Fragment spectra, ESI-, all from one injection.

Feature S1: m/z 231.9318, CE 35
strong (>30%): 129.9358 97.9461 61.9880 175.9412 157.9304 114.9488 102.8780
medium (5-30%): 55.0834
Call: Likely inorganic or metal-containing ion. It comes off at 156 s.

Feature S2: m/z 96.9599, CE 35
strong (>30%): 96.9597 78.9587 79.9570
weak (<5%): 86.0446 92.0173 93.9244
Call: Likely inorganic or metal-containing ion. This scan alone may not settle the call. It comes off at 156 s.

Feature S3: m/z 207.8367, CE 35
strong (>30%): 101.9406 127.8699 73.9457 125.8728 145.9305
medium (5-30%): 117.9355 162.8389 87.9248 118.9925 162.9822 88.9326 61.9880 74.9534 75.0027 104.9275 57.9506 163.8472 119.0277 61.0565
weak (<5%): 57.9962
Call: Likely inorganic or metal-containing ion. The spectrum may be mixed. It comes off at 156 s.

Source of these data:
Species: Vibrio cholerae
Instrument: Thermo Fusion Orbitrap
Study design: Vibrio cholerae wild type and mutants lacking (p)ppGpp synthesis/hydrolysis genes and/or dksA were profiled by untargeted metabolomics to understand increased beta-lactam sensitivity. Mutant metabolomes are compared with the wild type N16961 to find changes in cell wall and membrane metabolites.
Material: bacterial cells
Method: rp neg
Strain: N16961 background
Sample: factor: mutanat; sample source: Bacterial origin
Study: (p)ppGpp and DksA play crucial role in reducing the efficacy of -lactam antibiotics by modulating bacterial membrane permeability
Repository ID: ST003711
